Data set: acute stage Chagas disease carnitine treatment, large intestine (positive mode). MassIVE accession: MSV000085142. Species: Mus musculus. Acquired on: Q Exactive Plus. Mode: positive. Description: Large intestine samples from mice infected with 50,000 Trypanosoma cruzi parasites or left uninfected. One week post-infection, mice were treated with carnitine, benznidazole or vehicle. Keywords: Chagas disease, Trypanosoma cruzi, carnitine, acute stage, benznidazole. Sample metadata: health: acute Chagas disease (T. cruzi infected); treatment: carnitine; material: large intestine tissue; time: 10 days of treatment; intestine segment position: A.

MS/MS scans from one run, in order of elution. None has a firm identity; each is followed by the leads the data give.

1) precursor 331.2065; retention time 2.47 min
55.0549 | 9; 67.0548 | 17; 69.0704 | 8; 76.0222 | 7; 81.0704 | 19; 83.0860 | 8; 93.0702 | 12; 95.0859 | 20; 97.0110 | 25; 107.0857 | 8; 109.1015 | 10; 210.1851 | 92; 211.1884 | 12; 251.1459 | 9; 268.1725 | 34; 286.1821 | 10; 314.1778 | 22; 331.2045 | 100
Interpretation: Likely formula C16H30N2O3S ([M+H]+, ion C16H31N2O3S+).
Peak formulas, by exact mass: 331.2045 = C16H31N2O3S+ (precursor) | 314.1778 = C16H28NO3S+ (NH3 lost) | 268.1725 = C15H26NOS+ (CH5NO2 lost) | 251.1459 = C15H23OS+ (CH8N2O2 lost) | 210.1851 = C13H24NO+ | 109.1015 = C8H13+ | 107.0857 = C8H11+ | 97.0110 = C5H5S+ | 95.0859 = C7H11+ | 93.0702 = C7H9+ | 83.0860 = C6H11+ | 81.0704 = C6H9+ | 76.0222 = C2H6NS+ | 69.0704 = C5H9+ | 67.0548 = C5H7+ | 55.0549 = C4H7+

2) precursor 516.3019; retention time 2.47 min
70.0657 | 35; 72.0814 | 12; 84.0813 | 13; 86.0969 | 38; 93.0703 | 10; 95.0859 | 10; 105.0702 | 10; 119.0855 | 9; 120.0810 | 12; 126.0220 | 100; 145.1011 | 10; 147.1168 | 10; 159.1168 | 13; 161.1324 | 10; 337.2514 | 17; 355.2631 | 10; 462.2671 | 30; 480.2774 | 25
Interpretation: [M+H]+ of C26H45NO7S; a weak lead is taurohyocholic acid, CC(CCC(=O)NCCS(=O)(=O)O)C1CCC2C3C(O)C(O)C4CC(O)CCC4(C)C3CCC12C or something close to it. Likely class: Steroids and steroid derivatives.
Possible structures for C26H45NO7S [M+H]+ (probability): 8% CC(CCC(=O)NCCS(=O)(=O)O)C1CCC2C3(O)CCC4CC(O)CCC4(C)C3CC(O)C12C | 3% taurohyocholic acid, CC(CCC(=O)NCCS(=O)(=O)O)C1CCC2C3C(O)C(O)C4CC(O)CCC4(C)C3CCC12C | 89% none of these
Peak formulas, by exact mass: 480.2774 = C26H42NO5S+ (2 H2O lost) | 462.2671 = C26H40NO4S+ (3 H2O lost) | 355.2631 = C24H35O2+ | 161.1324 = C12H17+ | 159.1168 = C12H15+ | 147.1168 = C11H15+ | 145.1011 = C11H13+ | 126.0220 = C2H8NO3S+ | 120.0810 = C8H10N+ | 119.0855 = C9H11+ | 105.0702 = C8H9+ | 95.0859 = C7H11+ | 93.0703 = C7H9+ | 86.0969 = C5H12N+ | 84.0813 = C5H10N+ | 72.0814 = C4H10N+ | 70.0657 = C4H8N+

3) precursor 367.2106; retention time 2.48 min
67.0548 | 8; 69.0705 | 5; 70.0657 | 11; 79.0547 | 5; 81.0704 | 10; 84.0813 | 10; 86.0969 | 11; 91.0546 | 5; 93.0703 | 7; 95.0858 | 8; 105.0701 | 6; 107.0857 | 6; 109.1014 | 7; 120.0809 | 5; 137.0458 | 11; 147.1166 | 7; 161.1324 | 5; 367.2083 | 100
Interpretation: By mass alone: 161.1324 C12H17+, 147.1166 C11H15+, 120.0809 C8H10N+, 109.1014 C8H13+, 107.0857 C8H11+, 105.0701 C8H9+, 95.0858 C7H11+, 93.0703 C7H9+, 91.0546 C7H7+, 86.0969 C5H12N+, 84.0813 C5H10N+, 81.0704 C6H9+, 79.0547 C6H7+, 70.0657 C4H8N+, 69.0705 C5H9+, 67.0548 C5H7+. No confident formula. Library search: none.

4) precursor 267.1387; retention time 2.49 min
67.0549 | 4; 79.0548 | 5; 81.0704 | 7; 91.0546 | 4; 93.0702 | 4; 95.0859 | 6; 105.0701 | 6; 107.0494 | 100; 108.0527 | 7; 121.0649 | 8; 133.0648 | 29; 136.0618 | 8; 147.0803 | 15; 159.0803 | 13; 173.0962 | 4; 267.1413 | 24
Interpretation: Likely formula C18H18O2 ([M+H]+, ion C18H19O2+).
Possible structures for C18H18O2 [M+H]+ (probability): 8% 4b,5,6,10b,11,12-hexahydrochrysene-2,8-diol, Oc1ccc2c(c1)CCC1c3ccc(O)cc3CCC21 | 5% Oc1ccc2c(c1)CCC1(C2)Cc2ccc(O)cc2C1 | 4% Oc1ccc2c(c1)CC1(CC2)Cc2ccc(O)cc2C1 | 83% none of these
Peak formulas, by exact mass: 267.1413 = C18H19O2+ (precursor) | 173.0962 = C12H13O+ (C6H6O lost) | 159.0803 = C11H11O+ | 147.0803 = C10H11O+ | 133.0648 = C9H9O+ | 121.0649 = C8H9O+ | 107.0494 = C7H7O+ | 105.0701 = C8H9+ | 95.0859 = C7H11+ | 93.0702 = C7H9+ | 91.0546 = C7H7+ | 81.0704 = C6H9+ | 79.0548 = C6H7+ | 67.0549 = C5H7+

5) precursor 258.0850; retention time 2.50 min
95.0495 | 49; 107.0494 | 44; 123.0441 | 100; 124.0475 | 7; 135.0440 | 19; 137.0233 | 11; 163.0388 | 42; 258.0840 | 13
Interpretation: [M+H]+ of C15H12O4; best candidate, uncertain: Dihydrodaidzein, O=C1c2ccc(O)cc2OCC1c1ccc(O)cc1. The selected precursor is its M+1 isotope peak.

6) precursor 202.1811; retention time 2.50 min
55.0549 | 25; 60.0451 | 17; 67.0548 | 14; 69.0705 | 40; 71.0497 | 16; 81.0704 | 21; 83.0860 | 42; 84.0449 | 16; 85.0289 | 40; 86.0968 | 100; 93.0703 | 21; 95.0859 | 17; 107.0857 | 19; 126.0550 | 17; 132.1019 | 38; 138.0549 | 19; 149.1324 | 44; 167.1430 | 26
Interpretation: Ion formula probably C11H24NO2+.
Possible structures for C11H23NO2 [M+H]+ (probability): 19% 11-aminoundecanoicacid, NCCCCCCCCCCC(=O)O | 81% none of these
Peak formulas, by exact mass: 167.1430 = C11H19O+ (H2O + NH3 lost) | 149.1324 = C11H17+ (2 H2O + NH3 lost) | 132.1019 = C6H14NO2+ (C5H10 lost) | 107.0857 = C8H11+ (C3H13NO2 lost) | 95.0859 = C7H11+ | 93.0703 = C7H9+ | 86.0968 = C5H12N+ | 85.0289 = C4H5O2+ | 84.0449 = C4H6NO+ | 83.0860 = C6H11+ | 81.0704 = C6H9+ | 71.0497 = C4H7O+ | 69.0705 = C5H9+ | 67.0548 = C5H7+ | 60.0451 = C2H6NO+ | 55.0549 = C4H7+

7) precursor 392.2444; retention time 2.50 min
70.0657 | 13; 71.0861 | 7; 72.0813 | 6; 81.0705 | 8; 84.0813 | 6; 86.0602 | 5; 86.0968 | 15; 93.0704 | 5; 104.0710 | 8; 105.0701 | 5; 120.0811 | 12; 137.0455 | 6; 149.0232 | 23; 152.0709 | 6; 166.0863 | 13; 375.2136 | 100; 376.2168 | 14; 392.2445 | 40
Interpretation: Ion formula probably C22H34NO5+.

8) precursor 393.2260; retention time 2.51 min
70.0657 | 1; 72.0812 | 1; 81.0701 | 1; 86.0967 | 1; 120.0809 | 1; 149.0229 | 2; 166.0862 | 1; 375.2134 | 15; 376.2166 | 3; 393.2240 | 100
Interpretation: [M+Na]+ of C20H34O6; best candidate, uncertain: 6-keto-PGF1a, CCCCCC(O)C=CC1C(O)CC(O)C1CC(=O)CCCCC(=O)O.
Possible structures for C20H34O6 [M+Na]+ (probability): 70% 6-keto-PGF1a, CCCCCC(O)C=CC1C(O)CC(O)C1CC(=O)CCCCC(=O)O | 5% grayanotoxin III, CC1(O)CC23CC(O)C4(O)C(CC(O)C4(C)C)C(C)(O)C2CCC1C3O | 4% CC1(O)CC23CC1CCC2C(C)(O)C1CC(O)C(C)(C)C1(O)C(O)C3O | 3% Kalmanol, CC1(O)CC2(O)CC(O)C3(O)C(CC(O)C3(C)C)C(C)(O)C3CCC1C32 | 18% none of these
Peak formulas, by exact mass: 393.2240 = C20H34NaO6+ (precursor) | 375.2134 = C20H32NaO5+ (H2O lost) | 149.0229 = C8H5O3+ | 81.0701 = C6H9+

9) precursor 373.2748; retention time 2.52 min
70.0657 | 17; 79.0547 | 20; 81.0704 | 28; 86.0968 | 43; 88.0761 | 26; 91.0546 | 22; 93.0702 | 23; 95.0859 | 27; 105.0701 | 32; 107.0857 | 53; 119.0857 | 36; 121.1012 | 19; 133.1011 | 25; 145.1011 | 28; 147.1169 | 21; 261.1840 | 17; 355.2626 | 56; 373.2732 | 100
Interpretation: By mass alone: 147.1169 C11H15+, 145.1011 C11H13+, 133.1011 C10H13+, 121.1012 C9H13+, 119.0857 C9H11+, 107.0857 C8H11+, 105.0701 C8H9+, 95.0859 C7H11+, 93.0702 C7H9+, 91.0546 C7H7+, 88.0761 C4H10NO+, 86.0968 C5H12N+, 81.0704 C6H9+, 79.0547 C6H7+, 70.0657 C4H8N+. No confident formula. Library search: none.

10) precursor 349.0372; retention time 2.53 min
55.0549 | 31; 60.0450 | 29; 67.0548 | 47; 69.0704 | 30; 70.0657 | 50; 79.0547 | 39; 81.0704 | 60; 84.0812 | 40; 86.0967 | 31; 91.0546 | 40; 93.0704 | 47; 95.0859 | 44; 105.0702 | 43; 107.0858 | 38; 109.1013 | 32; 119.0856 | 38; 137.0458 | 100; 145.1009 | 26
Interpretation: Likely Sulfadimethoxine, COc1cc(NS(=O)(=O)c2ccc(N)cc2)nc(OC)n1 (C12H14N4O4S, [M+K]+). This scan alone may not settle the call.
Possible structures for C12H14N4O4S [M+K]+ (probability): 75% Sulfadimethoxine, COc1cc(NS(=O)(=O)c2ccc(N)cc2)nc(OC)n1 | 25% none of these
Peak formulas, by exact mass: 137.0458 = C5H5N4O+ | 119.0856 = C9H11+ | 109.1013 = C8H13+ | 107.0858 = C8H11+ | 105.0702 = C8H9+ | 95.0859 = C7H11+ | 93.0704 = C7H9+ | 91.0546 = C7H7+ | 84.0812 = C5H10N+ | 81.0704 = C6H9+ | 79.0547 = C6H7+ | 70.0657 = C4H8N+ | 69.0704 = C5H9+ | 67.0548 = C5H7+ | 60.0450 = C2H6NO+ | 55.0549 = C4H7+

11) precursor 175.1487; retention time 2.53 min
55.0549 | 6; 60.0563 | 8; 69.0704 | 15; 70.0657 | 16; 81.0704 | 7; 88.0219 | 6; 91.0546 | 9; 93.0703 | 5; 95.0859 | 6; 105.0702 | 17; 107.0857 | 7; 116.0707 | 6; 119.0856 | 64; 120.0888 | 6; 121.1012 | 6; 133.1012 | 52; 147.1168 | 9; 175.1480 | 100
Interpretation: Neutral losses: C2H4 to 147.1168, C3H6 to 133.1012, C4H8 to 119.0856, C5H8 to 107.0857. By mass alone: 147.1168 C11H15+, 133.1012 C10H13+, 121.1012 C9H13+, 119.0856 C9H11+, 107.0857 C8H11+, 105.0702 C8H9+, 95.0859 C7H11+, 93.0703 C7H9+, 91.0546 C7H7+, 81.0704 C6H9+, 69.0704 C5H9+, 55.0549 C4H7+. No confident formula. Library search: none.

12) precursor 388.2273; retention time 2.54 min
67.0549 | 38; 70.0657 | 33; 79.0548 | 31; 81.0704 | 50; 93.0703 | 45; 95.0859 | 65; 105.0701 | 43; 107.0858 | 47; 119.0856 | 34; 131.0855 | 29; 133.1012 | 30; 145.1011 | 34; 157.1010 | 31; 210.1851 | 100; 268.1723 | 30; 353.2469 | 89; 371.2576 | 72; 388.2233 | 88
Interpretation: By mass alone: 157.1010 C12H13+, 145.1011 C11H13+, 133.1012 C10H13+, 131.0855 C10H11+, 119.0856 C9H11+, 107.0858 C8H11+, 105.0701 C8H9+, 95.0859 C7H11+, 93.0703 C7H9+, 81.0704 C6H9+, 79.0548 C6H7+, 70.0657 C4H8N+, 67.0549 C5H7+. No confident formula. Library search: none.

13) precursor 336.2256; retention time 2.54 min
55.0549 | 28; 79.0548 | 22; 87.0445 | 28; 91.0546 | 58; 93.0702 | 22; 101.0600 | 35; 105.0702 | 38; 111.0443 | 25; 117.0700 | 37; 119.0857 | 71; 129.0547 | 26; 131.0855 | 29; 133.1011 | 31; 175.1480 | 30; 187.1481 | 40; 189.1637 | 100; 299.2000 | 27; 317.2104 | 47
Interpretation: Ion formula probably C20H31O4+. The selected precursor is its M+1 isotope peak.

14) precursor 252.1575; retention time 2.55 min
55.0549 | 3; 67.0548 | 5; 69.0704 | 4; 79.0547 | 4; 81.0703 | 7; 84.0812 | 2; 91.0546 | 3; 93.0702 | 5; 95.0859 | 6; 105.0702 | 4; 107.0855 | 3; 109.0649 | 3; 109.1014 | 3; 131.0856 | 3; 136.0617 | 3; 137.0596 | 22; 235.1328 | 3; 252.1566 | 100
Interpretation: Ion formula probably C12H23NNaO3+. This ion alone may not settle the call.
Peak formulas, by exact mass: 252.1566 = C12H23NNaO3+ (precursor) | 137.0596 = C8H9O2+ | 131.0856 = C10H11+ | 109.1014 = C8H13+ | 109.0649 = C7H9O+ | 107.0855 = C8H11+ | 105.0702 = C8H9+ | 95.0859 = C7H11+ | 93.0702 = C7H9+ | 91.0546 = C7H7+ | 84.0812 = C5H10N+ | 81.0703 = C6H9+ | 79.0547 = C6H7+ | 69.0704 = C5H9+ | 67.0548 = C5H7+ | 55.0549 = C4H7+

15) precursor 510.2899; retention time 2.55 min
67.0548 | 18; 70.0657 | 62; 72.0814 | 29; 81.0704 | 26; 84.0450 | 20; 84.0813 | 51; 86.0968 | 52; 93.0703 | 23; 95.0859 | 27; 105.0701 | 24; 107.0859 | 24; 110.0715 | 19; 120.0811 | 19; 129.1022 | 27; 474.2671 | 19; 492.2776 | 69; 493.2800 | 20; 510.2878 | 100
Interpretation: By mass alone: 120.0811 C8H10N+, 110.0715 C5H8N3+, 107.0859 C8H11+, 105.0701 C8H9+, 95.0859 C7H11+, 93.0703 C7H9+, 86.0968 C5H12N+, 84.0813 C5H10N+, 84.0450 C4H6NO+, 81.0704 C6H9+, 72.0814 C4H10N+, 70.0657 C4H8N+, 67.0548 C5H7+. No confident formula. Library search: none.

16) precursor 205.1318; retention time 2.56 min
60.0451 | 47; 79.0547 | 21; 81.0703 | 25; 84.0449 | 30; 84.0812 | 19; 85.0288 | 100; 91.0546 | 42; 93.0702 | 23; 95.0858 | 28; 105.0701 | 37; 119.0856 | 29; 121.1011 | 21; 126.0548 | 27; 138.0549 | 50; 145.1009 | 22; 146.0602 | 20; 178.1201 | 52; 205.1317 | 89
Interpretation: Ion formula probably C10H18N2NaO+. This scan alone may not settle the call.
Peak formulas, by exact mass: 205.1317 = C10H18N2NaO+ (precursor) | 178.1201 = C9H17NNaO+ (HCN lost) | 121.1011 = C9H13+ (CH5N2NaO lost) | 119.0856 = C9H11+ (CH7N2NaO lost) | 105.0701 = C8H9+ | 95.0858 = C7H11+ | 93.0702 = C7H9+ | 91.0546 = C7H7+ | 84.0812 = C5H10N+ | 84.0449 = C4H6NO+ | 81.0703 = C6H9+ | 79.0547 = C6H7+ | 60.0451 = C2H6NO+

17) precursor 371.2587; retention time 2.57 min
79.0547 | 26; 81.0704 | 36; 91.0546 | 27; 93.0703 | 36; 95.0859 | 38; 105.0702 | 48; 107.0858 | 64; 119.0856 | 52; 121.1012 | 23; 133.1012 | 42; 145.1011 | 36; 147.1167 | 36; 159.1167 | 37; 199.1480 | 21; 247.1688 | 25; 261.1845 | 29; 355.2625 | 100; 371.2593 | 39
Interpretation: The ion is C24H35O3+. Likely class: Steroids and steroid derivatives. Possibly formed in the source.
Peak formulas, by exact mass: 371.2593 = C24H35O3+ (precursor) | 261.1845 = C17H25O2+ | 247.1688 = C16H23O2+ | 199.1480 = C15H19+ | 159.1167 = C12H15+ | 147.1167 = C11H15+ | 145.1011 = C11H13+ | 133.1012 = C10H13+ | 121.1012 = C9H13+ | 119.0856 = C9H11+ | 107.0858 = C8H11+ | 105.0702 = C8H9+ | 95.0859 = C7H11+ | 93.0703 = C7H9+ | 91.0546 = C7H7+ | 81.0704 = C6H9+ | 79.0547 = C6H7+

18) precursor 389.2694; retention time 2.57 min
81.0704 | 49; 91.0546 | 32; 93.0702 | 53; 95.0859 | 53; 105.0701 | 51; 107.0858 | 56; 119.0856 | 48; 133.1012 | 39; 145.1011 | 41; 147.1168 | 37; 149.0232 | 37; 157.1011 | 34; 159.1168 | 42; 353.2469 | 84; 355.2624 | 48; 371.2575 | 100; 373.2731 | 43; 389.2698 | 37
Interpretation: By mass alone: 159.1168 C12H15+, 157.1011 C12H13+, 147.1168 C11H15+, 145.1011 C11H13+, 133.1012 C10H13+, 119.0856 C9H11+, 107.0858 C8H11+, 105.0701 C8H9+, 95.0859 C7H11+, 93.0702 C7H9+, 91.0546 C7H7+, 81.0704 C6H9+. No confident formula. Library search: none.

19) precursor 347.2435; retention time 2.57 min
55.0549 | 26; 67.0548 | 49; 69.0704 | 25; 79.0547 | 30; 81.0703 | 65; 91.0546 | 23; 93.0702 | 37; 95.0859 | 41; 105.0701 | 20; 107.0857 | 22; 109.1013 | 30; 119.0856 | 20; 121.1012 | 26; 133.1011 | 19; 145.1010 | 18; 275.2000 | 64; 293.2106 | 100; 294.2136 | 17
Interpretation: By mass alone: 145.1010 C11H13+, 133.1011 C10H13+, 121.1012 C9H13+, 119.0856 C9H11+, 109.1013 C8H13+, 107.0857 C8H11+, 105.0701 C8H9+, 95.0859 C7H11+, 93.0702 C7H9+, 91.0546 C7H7+, 81.0703 C6H9+, 79.0547 C6H7+, 69.0704 C5H9+, 67.0548 C5H7+, 55.0549 C4H7+. No confident formula. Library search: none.

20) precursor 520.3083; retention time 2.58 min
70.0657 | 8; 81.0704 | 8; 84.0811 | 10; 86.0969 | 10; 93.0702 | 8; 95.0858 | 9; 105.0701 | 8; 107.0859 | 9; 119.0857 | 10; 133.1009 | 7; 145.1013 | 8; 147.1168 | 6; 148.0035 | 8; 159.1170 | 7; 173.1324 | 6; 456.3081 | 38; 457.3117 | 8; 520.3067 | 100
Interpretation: [M+Na]+ of C27H47NO5S; best candidate, uncertain: CC(CCC(=O)NCCS(C)=O)C1CCC2C3C(O)CC4CC(O)CCC4(C)C3CC(O)C12C. Likely class: Steroids and steroid derivatives. This ion alone may not settle the call.
Peak formulas, by exact mass: 520.3067 = C27H47NNaO5S+ (precursor) | 456.3081 = C26H43NNaO4+ (CH4OS lost) | 173.1324 = C13H17+ | 159.1170 = C12H15+ | 147.1168 = C11H15+ | 145.1013 = C11H13+ | 133.1009 = C10H13+ | 119.0857 = C9H11+ | 107.0859 = C8H11+ | 105.0701 = C8H9+ | 95.0858 = C7H11+ | 93.0702 = C7H9+ | 86.0969 = C5H12N+ | 84.0811 = C5H10N+ | 81.0704 = C6H9+ | 70.0657 = C4H8N+

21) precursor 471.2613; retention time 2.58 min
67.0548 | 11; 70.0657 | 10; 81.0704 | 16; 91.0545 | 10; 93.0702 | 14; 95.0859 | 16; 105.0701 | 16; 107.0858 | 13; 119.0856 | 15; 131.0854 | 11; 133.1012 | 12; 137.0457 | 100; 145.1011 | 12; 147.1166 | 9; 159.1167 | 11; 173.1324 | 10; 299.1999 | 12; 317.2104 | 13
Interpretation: By mass alone: 173.1324 C13H17+, 159.1167 C12H15+, 147.1166 C11H15+, 145.1011 C11H13+, 133.1012 C10H13+, 131.0854 C10H11+, 119.0856 C9H11+, 107.0858 C8H11+, 105.0701 C8H9+, 95.0859 C7H11+, 93.0702 C7H9+, 91.0545 C7H7+, 81.0704 C6H9+, 70.0657 C4H8N+, 67.0548 C5H7+. Ranked ion formulas (unconfirmed): C25H35N4O5+ (100% of fragment height). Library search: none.

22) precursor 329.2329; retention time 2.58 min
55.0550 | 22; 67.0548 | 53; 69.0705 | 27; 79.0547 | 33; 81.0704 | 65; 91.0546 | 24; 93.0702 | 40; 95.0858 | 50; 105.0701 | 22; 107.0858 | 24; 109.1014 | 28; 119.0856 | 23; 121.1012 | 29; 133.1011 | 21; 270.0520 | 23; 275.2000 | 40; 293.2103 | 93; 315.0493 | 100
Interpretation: By mass alone: 121.1012 C9H13+, 119.0856 C9H11+, 109.1014 C8H13+, 107.0858 C8H11+, 105.0701 C8H9+, 95.0858 C7H11+, 93.0702 C7H9+, 91.0546 C7H7+, 81.0704 C6H9+, 79.0547 C6H7+, 69.0705 C5H9+, 67.0548 C5H7+, 55.0550 C4H7+. No confident formula. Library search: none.

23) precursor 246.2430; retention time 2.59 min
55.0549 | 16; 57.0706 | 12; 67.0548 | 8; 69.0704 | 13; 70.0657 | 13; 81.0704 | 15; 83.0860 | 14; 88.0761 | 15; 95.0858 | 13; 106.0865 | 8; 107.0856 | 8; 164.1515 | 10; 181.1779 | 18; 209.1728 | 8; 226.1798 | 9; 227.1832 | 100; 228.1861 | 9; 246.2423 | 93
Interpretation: Likely formula C14H28O2 ([M+NH4]+, ion C14H32NO2+).

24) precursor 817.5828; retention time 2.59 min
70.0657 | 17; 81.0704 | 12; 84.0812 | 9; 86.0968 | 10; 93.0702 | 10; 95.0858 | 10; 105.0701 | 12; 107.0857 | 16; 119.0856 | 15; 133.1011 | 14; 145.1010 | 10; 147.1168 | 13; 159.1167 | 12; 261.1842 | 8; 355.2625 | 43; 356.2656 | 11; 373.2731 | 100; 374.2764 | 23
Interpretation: By mass alone: 159.1167 C12H15+, 147.1168 C11H15+, 145.1010 C11H13+, 133.1011 C10H13+, 119.0856 C9H11+, 107.0857 C8H11+, 105.0701 C8H9+, 95.0858 C7H11+, 93.0702 C7H9+, 86.0968 C5H12N+, 84.0812 C5H10N+, 81.0704 C6H9+, 70.0657 C4H8N+. No confident formula. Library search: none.

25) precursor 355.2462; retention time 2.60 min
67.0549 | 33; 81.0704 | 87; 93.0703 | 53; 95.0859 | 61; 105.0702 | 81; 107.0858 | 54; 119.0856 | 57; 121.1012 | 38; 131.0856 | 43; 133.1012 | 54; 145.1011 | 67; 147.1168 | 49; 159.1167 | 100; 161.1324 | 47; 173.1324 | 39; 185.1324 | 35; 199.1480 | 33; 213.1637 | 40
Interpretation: Ion formula probably C20H35O5+. This scan alone may not settle the call.
Peak formulas, by exact mass: 185.1324 = C14H17+ | 173.1324 = C13H17+ | 161.1324 = C12H17+ | 159.1167 = C12H15+ | 147.1168 = C11H15+ | 145.1011 = C11H13+ | 133.1012 = C10H13+ | 131.0856 = C10H11+ | 121.1012 = C9H13+ | 119.0856 = C9H11+ | 107.0858 = C8H11+ | 105.0702 = C8H9+ | 95.0859 = C7H11+ | 93.0703 = C7H9+ | 81.0704 = C6H9+ | 67.0549 = C5H7+
